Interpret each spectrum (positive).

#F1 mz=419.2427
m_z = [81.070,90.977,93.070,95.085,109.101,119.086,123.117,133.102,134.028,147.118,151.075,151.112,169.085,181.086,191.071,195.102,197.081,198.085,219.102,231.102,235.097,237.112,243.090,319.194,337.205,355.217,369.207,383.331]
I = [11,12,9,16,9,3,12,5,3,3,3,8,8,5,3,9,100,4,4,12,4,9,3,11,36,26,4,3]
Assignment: C24H35O6+; most likely C24H34O6 as [M+H]+. No structure assigned. Class: Prenol lipids. It comes off at 6.6 min.
Structure candidates for C24H34O6 [M+H]+, most likely first: 11% COC1=C(OC)C(=O)C(CC=C(C)CCC=C(C)CCCC(C)C(=O)O)=C(C)C1=O (in silico); 89% something else
Peaks: 237.112: C13H17O4+; 231.102: C14H15O3+; 219.102: C13H15O3+; 197.081: C10H13O4+; 195.102: C11H15O3+; 181.086: C10H13O3+; 169.085: C9H13O3+; 151.112: C10H15O+; 133.102: C10H13+; 123.117: C9H15+; 109.101: C8H13+; 95.085: C7H11+; 93.070: C7H9+; 81.070: C6H9+

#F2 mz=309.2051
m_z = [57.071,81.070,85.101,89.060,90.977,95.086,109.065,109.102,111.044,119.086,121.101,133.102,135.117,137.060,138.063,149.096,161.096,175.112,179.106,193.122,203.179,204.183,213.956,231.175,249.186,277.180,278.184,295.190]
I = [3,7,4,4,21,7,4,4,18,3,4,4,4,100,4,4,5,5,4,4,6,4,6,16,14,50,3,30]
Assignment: Best ion formula, uncertain: C18H29O4+. This scan alone may not settle the call. It comes off at 6.8 min.
Peaks: 295.190: C17H27O4+ loss of CH2; 277.180: C17H25O3+ loss of CH4O; 249.186: C16H25O2+ loss of C2H4O2; 231.175: C16H23O+ loss of C2H6O3; 203.179: C15H23+; 193.122: C12H17O2+; 175.112: C12H15O+; 161.096: C11H13O+; 137.060: C8H9O2+; 133.102: C10H13+; 121.101: C9H13+; 111.044: C6H7O2+; 109.102: C8H13+; 95.086: C7H11+; 85.101: C6H13+; 81.070: C6H9+

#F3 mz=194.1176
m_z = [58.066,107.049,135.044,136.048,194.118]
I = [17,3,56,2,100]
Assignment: Tentatively (4-carboxyphenyl)methyl-trimethylazanium, C[N+](C)(C)Cc1ccc(C(=O)O)cc1 (C11H16NO2, [M]+). It comes off at 6.8 min.
Structure candidates for C11H16NO2 [M]+, most likely first: 58% (4-carboxyphenyl)methyl-trimethylazanium, C[N+](C)(C)Cc1ccc(C(=O)O)cc1; 6% (3-carboxyphenyl)methyl-trimethylazanium, C[N+](C)(C)Cc1cccc(C(=O)O)c1; 36% something else
Peaks: 194.118: C11H16NO2+ (precursor); 135.044: C8H7O2+ loss of C3H9N; 107.049: C7H7O+ loss of C4H9NO; 58.066: C3H8N+

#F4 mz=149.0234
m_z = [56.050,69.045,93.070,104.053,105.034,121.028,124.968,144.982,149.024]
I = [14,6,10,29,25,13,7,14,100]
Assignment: Best ion formula, uncertain: C8H5O3+. It comes off at 6.7 min.

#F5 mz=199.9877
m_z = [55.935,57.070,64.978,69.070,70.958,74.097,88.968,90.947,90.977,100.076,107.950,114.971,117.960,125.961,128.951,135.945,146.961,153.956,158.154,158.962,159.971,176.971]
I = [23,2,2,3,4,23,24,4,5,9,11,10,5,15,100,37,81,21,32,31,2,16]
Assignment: Reads as inorganic or metal-containing ion. It comes off at 6.7 min.

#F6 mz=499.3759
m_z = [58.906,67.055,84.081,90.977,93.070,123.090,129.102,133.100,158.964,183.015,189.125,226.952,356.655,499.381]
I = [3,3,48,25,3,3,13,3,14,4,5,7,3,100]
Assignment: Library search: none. No confident formula. By mass alone: 129.102 C6H13N2O+, 93.070 C7H9+, 84.081 C5H10N+, 67.055 C5H7+. Possible markers: 84.081 (lysine or pipecolate immonium). It comes off at 6.7 min.

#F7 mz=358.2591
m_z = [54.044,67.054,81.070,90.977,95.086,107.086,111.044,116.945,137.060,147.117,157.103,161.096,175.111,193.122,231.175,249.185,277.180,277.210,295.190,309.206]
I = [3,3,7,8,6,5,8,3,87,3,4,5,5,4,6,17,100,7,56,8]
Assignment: Tentatively COC(=O)CCCCCCCCCCC1(OC)OC(=O)C(C)=C1C or a related isomer (C19H32O5, [M+NH4]+). It comes off at 6.8 min.
Structure candidates for C19H32O5 [M+NH4]+, most likely first: 59% COC(=O)CCCCCCCCCCC1(OC)OC(=O)C(C)=C1C; 4% COC1(OC)CC(=O)C(CCCCCCCCCCO)=C(C)C1=O; 37% something else
Peaks: 309.206: C18H29O4+ loss of CH7NO; 295.190: C17H27O4+ loss of C2H9NO; 277.180: C17H25O3+ loss of C2H11NO2; 249.185: C16H25O2+; 231.175: C16H23O+; 193.122: C12H17O2+; 175.111: C12H15O+; 161.096: C11H13O+; 137.060: C8H9O2+; 111.044: C6H7O2+; 107.086: C8H11+; 95.086: C7H11+; 81.070: C6H9+

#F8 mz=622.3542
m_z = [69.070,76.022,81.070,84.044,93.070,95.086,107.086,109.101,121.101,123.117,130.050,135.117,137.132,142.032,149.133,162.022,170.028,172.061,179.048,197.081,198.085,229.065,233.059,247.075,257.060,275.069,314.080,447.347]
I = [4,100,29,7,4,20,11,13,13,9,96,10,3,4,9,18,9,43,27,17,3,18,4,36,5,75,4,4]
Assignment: C32H52N3O7S+; most likely C32H51N3O7S as [M+H]+. No structure assigned. It comes off at 6.7 min.
Structure candidates for C32H51N3O7S [M+H]+, most likely first: 8% CC(=O)NC(CCC(=O)NC(CS)C(=O)NCC(=O)OCC=C(C)CCC=C(C)CCC=C(C)CCC=C(C)C)C(=O)O (in silico); 3% CC(=O)NC(CCC(=O)NC(CSCC=C(C)CCC=C(C)CCC=C(C)CCC=C(C)C)C(=O)NCC(=O)O)C(=O)O (in silico); 89% something else
Peaks: 314.080: C12H16N3O5S+; 197.081: C10H13O4+; 179.048: C5H11N2O3S+; 172.061: C7H10NO4+; 170.028: C7H8NO2S+; 162.022: C5H8NO3S+; 149.133: C11H17+; 135.117: C10H15+; 130.050: C5H8NO3+; 123.117: C9H15+; 121.101: C9H13+; 109.101: C8H13+; 107.086: C8H11+; 95.086: C7H11+; 93.070: C7H9+; 84.044: C4H6NO+; 81.070: C6H9+; 76.022: C2H6NS+

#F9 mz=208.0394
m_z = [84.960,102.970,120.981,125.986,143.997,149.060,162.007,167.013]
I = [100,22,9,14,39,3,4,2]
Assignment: Probably not a sample metabolite as such: calcium adduct ion, CaC7H10N3O2+. It comes off at 6.7 min.

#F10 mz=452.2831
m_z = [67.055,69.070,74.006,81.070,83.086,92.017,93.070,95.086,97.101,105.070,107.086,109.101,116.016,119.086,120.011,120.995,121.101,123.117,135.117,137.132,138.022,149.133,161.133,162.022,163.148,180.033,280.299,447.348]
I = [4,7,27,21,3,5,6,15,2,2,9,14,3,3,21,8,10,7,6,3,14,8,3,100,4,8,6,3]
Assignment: Tentatively CC(=O)NC(CS(=O)CC=C(C)CCC=C(C)CCC=C(C)CCC=C(C)C)C(=O)O (C25H41NO4S, [M+H]+). It comes off at 6.7 min.
Structure candidates for C25H41NO4S [M+H]+, most likely first: 53% CC(=O)NC(CS(=O)CC=C(C)CCC=C(C)CCC=C(C)CCC=C(C)C)C(=O)O; 47% something else
Peaks: 280.299: C19H38N+; 180.033: C5H10NO4S+; 163.148: C12H19+; 162.022: C5H8NO3S+; 149.133: C11H17+; 138.022: C3H8NO3S+; 135.117: C10H15+; 123.117: C9H15+; 121.101: C9H13+; 120.995: C3H5O3S+; 120.011: C3H6NO2S+; 109.101: C8H13+; 107.086: C8H11+; 95.086: C7H11+; 93.070: C7H9+; 92.017: C2H6NOS+; 81.070: C6H9+; 74.006: C2H4NS+; 69.070: C5H9+; 67.055: C5H7+

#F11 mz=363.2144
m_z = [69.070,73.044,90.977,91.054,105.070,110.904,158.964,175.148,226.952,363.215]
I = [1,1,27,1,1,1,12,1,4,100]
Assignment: Best ion formula, uncertain: C19H32NaO5+. Another ion of the same compound would help confirm this. It comes off at 6.8 min.

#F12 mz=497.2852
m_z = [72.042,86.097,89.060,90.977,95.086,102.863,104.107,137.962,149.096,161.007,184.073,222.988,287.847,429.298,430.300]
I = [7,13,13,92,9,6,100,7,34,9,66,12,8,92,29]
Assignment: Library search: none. No confident formula. By mass alone: 149.096 C10H13O+, 104.107 C5H14NO+, 95.086 C7H11+, 89.060 C4H9O2+, 86.097 C5H12N+. Possible markers: 104.107 (choline). It comes off at 6.7 min.

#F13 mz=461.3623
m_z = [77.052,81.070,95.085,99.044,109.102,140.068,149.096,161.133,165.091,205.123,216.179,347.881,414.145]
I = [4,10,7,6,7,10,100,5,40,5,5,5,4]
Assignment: C29H49O4+; most likely C29H48O4 as [M+H]+. No structure assigned. It comes off at 6.7 min.
Structure candidates for C29H48O4 [M+H]+, most likely first: 44% 13'-carboxy-alpha-tocopherol, Cc1c(C)c2c(c(C)c1O)CCC(C)(CCCC(C)CCCC(C)CCCC(C)C(=O)O)O2; 4% CC(=CCCC(C)(O)CCc1c(C)c(O)c(C)c(C)c1O)CCC=C(C)CCCC(C)(C)O; 3% Cc1c(C)c2c(c(C)c1O)CC1(OO1)C(C)(CCCC(C)CCCC(C)CCCC(C)C)O2; 49% something else
Peaks: 205.123: C13H17O2+; 165.091: C10H13O2+; 161.133: C12H17+; 149.096: C10H13O+; 109.102: C8H13+; 99.044: C5H7O2+; 95.085: C7H11+; 81.070: C6H9+

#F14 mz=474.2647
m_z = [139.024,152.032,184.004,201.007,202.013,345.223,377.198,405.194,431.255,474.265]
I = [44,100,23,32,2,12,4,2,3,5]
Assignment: C25H41NNaO4S+; most likely C25H41NO4S as [M+Na]+. No structure assigned. Class: Prenol lipids. It comes off at 6.7 min.
Structure candidates for C25H41NO4S [M+Na]+, most likely first: 48% CC(=O)NC(CS(=O)CC=C(C)CCC=C(C)CCC=C(C)CCC=C(C)C)C(=O)O; 52% something else
Peaks: 474.265: C25H41NNaO4S+ (precursor); 345.223: C20H34NaOS+; 152.032: C5H7NNaO3+

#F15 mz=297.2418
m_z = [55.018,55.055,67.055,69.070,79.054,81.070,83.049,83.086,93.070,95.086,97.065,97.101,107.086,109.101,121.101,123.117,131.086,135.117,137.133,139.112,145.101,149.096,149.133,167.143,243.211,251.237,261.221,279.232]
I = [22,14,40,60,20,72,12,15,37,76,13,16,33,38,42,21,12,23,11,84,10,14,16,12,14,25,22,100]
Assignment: Probably FA 18:2;O, C18H32O3, as [M+H]+. It comes off at 6.8 min.
Peaks: 279.232: C18H31O2+ loss of H2O; 261.221: C18H29O+ loss of 2 H2O; 251.237: C17H31O+ loss of CH2O2; 243.211: C18H27+ loss of 3 H2O; 167.143: C11H19O+; 149.133: C11H17+; 149.096: C10H13O+; 145.101: C11H13+; 139.112: C9H15O+; 137.133: C10H17+; 135.117: C10H15+; 131.086: C10H11+; 123.117: C9H15+; 121.101: C9H13+; 109.101: C8H13+; 107.086: C8H11+; 97.101: C7H13+; 97.065: C6H9O+; 95.086: C7H11+; 93.070: C7H9+; 83.086: C6H11+; 83.049: C5H7O+; 81.070: C6H9+; 79.054: C6H7+; 69.070: C5H9+; 67.055: C5H7+; 55.055: C4H7+; 55.018: C3H3O+

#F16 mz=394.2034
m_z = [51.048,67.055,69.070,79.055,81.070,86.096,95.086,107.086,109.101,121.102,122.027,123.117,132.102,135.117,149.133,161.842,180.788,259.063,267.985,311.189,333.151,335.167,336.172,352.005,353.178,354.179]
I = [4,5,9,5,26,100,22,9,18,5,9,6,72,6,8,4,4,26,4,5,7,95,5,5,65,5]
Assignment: Best ion formula, uncertain: C24H28NO4+. This scan alone may not settle the call. It comes off at 6.7 min.
Peaks: 149.133: C11H17+; 135.117: C10H15+; 132.102: C6H14NO2+; 123.117: C9H15+; 121.102: C9H13+; 109.101: C8H13+; 107.086: C8H11+; 95.086: C7H11+; 86.096: C5H12N+; 81.070: C6H9+; 79.055: C6H7+; 69.070: C5H9+; 67.055: C5H7+

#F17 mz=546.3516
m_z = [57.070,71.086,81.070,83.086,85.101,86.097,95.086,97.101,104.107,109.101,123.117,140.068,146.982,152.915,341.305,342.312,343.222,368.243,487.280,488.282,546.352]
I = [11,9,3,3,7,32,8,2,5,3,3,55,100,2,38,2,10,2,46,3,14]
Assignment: C26H54NNaO7P+; most likely C26H54NO7P as [M+Na]+. No structure assigned. Class: Glycerophospholipids. It comes off at 6.8 min.
Peaks: 546.352: C26H54NNaO7P+ (precursor); 487.280: C23H45NaO7P+ loss of C3H9N; 341.305: C21H41O3+; 146.982: C2H5NaO4P+; 140.068: C5H11NNaO2+; 104.107: C5H14NO+; 95.086: C7H11+; 86.097: C5H12N+; 85.101: C6H13+; 71.086: C5H11+; 57.070: C4H9+

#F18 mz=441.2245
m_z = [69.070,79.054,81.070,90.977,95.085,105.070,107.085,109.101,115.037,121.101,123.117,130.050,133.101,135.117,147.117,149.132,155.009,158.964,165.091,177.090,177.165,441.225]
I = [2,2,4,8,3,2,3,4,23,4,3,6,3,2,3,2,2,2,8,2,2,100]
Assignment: C24H34NaO6+; most likely C24H34O6 as [M+Na]+. No structure assigned. It comes off at 6.6 min.
Peaks: 441.225: C24H34NaO6+ (precursor); 177.165: C13H21+; 177.090: C9H14NaO2+; 165.091: C10H13O2+; 149.132: C11H17+; 147.117: C11H15+; 135.117: C10H15+; 133.101: C10H13+; 123.117: C9H15+; 121.101: C9H13+; 115.037: C3H8NaO3+; 109.101: C8H13+; 107.085: C8H11+; 105.070: C8H9+; 95.085: C7H11+; 81.070: C6H9+; 79.054: C6H7+; 69.070: C5H9+

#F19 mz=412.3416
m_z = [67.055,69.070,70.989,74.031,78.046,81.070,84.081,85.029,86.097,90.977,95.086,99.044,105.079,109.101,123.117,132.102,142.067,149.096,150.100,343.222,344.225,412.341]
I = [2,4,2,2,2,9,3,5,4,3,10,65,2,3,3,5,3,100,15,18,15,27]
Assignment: The ion is C24H46NO4+. Class: Fatty Acyls. This scan alone may not settle the call. It comes off at 6.7 min.
Peaks: 412.341: C24H46NO4+ (precursor); 149.096: C10H13O+; 132.102: C6H14NO2+; 99.044: C5H7O2+; 95.086: C7H11+; 86.097: C5H12N+; 85.029: C4H5O2+; 81.070: C6H9+; 69.070: C5H9+
